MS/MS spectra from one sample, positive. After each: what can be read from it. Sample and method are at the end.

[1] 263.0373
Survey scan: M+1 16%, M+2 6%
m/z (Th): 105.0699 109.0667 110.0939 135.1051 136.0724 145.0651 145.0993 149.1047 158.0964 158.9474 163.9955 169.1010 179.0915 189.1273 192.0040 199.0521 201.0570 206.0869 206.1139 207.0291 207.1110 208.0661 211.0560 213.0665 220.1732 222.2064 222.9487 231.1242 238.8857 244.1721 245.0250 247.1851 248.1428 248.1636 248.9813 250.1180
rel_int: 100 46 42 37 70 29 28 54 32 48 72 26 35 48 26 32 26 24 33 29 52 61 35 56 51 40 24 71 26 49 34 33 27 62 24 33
Small ions: 105.0699 C8H9+. Formula: undetermined. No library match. RT 14.5 min. Energy setting: 15.

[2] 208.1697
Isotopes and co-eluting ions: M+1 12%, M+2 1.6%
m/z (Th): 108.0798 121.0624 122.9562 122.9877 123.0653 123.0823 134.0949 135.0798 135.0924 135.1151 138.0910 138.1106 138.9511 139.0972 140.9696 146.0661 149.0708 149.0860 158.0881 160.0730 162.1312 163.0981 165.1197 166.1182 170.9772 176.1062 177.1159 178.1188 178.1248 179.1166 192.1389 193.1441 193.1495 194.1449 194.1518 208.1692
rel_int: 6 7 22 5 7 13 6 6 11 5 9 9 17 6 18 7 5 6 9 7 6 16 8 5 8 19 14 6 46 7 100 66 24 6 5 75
Ion formula probably C13H22NO+. Much of the strong signal is not assigned to this ion. RT 14.6 min. Energy setting: 15.

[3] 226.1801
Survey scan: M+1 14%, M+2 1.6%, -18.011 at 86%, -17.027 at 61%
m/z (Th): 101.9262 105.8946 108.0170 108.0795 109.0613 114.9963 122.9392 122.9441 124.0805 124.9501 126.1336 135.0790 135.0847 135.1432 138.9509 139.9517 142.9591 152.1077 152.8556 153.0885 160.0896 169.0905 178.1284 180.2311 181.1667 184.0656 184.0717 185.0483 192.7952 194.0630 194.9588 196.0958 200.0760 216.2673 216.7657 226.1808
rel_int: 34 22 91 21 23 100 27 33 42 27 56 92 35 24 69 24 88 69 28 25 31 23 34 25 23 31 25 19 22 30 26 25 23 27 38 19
Ion formula probably C13H24NO2+. A better scan would help confirm this. Much of the strong signal is not assigned to this ion. RT 14.6 min. Energy setting: 15.

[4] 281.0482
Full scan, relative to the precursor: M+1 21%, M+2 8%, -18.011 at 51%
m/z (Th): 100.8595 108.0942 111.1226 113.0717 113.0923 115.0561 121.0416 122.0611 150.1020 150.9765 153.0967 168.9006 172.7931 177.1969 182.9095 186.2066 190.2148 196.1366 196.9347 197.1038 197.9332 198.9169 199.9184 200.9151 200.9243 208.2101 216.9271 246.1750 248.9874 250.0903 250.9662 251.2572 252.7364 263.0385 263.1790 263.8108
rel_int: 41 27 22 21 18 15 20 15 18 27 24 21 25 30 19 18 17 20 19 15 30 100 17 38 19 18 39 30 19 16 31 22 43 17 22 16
Precursor loses H2O to 263.0385. Formula: undetermined. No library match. RT 14.7 min. Energy setting: 15.

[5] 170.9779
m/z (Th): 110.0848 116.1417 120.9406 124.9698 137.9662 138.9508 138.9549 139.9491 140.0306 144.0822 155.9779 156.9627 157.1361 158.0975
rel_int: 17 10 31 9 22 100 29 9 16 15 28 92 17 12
Likely inorganic or metal-containing ion. (p = 0.80) The spectrum may be mixed. RT 14.7 min. Energy setting: 15.

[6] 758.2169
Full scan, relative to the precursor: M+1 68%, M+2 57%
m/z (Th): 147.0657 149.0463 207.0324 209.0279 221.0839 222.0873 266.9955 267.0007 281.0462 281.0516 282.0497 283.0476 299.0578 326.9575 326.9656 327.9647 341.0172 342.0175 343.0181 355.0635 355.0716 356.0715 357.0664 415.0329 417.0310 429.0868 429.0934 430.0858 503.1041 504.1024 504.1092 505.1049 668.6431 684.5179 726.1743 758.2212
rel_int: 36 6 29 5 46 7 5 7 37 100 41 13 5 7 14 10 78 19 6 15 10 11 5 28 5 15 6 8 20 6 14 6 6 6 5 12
Likely siloxane background ion. (p = 0.95). RT 14.8 min. Energy setting: 15.

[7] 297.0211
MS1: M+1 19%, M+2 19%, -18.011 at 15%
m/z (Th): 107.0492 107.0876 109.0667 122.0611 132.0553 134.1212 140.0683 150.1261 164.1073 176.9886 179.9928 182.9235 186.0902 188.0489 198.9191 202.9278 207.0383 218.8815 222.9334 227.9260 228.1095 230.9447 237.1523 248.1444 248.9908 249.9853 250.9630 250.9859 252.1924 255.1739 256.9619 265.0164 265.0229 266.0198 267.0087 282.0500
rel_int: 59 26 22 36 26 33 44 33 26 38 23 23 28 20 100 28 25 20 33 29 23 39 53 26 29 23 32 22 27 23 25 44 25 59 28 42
Formula: undetermined. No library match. RT 14.8 min. Energy setting: 15.

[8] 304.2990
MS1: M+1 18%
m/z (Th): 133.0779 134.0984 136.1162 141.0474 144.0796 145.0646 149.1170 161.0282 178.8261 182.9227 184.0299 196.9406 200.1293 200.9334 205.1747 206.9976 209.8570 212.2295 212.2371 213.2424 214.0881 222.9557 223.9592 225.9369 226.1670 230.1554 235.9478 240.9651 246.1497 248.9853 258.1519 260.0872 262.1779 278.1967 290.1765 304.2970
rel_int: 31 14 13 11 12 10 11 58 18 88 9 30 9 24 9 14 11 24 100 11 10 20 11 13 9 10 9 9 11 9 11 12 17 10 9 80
[M]+ of C21H38N; a weak lead is Benzododecinium, CCCCCCCCCCCC[N+](C)(C)Cc1ccccc1 or something close to it. Much of the strong signal is not assigned to this ion. RT 14.8 min. Energy setting: 15.

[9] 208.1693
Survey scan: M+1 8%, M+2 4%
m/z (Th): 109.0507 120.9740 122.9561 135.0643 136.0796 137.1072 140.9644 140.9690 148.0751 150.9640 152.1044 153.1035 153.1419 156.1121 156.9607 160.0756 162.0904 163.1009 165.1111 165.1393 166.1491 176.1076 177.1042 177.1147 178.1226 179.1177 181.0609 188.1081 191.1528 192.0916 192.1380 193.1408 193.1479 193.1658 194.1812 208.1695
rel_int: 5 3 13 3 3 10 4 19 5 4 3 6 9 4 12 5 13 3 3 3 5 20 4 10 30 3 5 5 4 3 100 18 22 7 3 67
Ion formula probably C13H22NO+. RT 14.9 min. Energy setting: 15.

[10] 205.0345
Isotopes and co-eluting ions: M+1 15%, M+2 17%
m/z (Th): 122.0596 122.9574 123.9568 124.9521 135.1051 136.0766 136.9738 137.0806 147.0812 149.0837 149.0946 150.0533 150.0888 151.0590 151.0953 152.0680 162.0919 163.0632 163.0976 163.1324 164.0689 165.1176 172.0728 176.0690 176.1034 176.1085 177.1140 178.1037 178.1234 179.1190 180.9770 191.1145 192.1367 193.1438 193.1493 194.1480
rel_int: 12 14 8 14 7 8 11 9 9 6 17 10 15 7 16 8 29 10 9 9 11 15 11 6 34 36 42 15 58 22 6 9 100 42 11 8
Precursor loses C5H8 to 136.9738. Formula: undetermined. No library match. RT 14.9 min. Energy setting: 15.

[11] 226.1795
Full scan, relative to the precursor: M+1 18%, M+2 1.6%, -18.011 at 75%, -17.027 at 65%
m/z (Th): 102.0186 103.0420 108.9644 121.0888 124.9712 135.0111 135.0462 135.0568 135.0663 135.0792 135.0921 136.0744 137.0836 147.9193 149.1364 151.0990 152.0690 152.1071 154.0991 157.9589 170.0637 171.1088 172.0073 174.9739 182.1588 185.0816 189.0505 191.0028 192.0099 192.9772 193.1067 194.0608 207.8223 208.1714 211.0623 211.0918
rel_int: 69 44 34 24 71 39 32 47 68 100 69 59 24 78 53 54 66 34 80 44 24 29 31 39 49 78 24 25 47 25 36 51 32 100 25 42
Ion formula probably C13H24NO2+. Much of the strong signal is not assigned to this ion. RT 14.9 min. Energy setting: 15.

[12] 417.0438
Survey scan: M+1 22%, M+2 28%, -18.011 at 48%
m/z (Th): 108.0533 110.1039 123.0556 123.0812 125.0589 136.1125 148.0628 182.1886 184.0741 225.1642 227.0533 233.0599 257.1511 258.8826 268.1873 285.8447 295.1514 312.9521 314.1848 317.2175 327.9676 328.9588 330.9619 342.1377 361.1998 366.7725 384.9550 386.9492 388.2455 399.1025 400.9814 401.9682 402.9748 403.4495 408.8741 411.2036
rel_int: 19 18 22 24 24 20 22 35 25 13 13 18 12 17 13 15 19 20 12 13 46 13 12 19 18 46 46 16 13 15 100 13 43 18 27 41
Small ions: 136.1125 C9H14N+, 123.0812 C8H11O+. Formula: undetermined. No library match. RT 15.0 min. Energy setting: 15.

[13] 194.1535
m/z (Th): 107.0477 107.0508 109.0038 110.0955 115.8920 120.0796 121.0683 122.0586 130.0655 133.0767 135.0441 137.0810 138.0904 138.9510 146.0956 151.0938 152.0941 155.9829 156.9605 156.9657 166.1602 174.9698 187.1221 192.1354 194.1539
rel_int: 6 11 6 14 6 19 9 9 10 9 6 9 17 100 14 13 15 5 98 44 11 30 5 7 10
Ion formula probably C12H20NO+. This spectrum alone may not be enough to confirm it. Much of the strong signal is not assigned to this ion. The spectrum may be mixed. RT 15.1 min. Energy setting: 15.

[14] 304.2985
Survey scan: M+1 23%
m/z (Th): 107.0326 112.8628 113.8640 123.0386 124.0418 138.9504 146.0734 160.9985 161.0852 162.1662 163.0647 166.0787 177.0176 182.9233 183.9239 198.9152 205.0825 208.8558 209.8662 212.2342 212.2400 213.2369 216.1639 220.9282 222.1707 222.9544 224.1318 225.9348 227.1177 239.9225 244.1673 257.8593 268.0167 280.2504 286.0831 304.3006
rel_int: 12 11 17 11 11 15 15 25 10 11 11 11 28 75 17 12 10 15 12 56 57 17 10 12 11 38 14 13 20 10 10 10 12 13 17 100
Ion formula probably C21H38N+. Much of the strong signal is not assigned to this ion. RT 15.1 min. Energy setting: 15.

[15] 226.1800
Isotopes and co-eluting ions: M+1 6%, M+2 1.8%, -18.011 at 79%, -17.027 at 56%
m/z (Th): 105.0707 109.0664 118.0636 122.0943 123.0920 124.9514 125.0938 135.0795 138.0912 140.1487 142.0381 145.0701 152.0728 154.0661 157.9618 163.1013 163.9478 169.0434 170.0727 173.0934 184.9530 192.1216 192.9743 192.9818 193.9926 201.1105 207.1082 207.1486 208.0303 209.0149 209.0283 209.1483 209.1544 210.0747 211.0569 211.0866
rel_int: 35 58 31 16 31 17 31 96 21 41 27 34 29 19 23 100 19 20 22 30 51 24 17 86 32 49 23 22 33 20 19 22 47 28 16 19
Ion formula probably C13H24NO2+. Much of the strong signal is not assigned to this ion. RT 15.2 min. Energy setting: 15.

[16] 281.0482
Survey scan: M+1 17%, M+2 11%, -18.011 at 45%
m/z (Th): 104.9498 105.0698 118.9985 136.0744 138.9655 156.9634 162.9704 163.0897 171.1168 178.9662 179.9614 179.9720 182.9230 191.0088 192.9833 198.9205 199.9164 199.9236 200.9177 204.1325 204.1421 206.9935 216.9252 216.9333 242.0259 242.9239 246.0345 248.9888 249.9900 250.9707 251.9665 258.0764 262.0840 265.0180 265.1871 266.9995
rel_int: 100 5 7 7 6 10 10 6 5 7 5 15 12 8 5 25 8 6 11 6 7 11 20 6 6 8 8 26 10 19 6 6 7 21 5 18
Small ions: 105.0698 C8H9+. Formula: undetermined. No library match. RT 15.3 min. Energy setting: 15.

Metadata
Acquired on: Waters SYNAPT G2-S
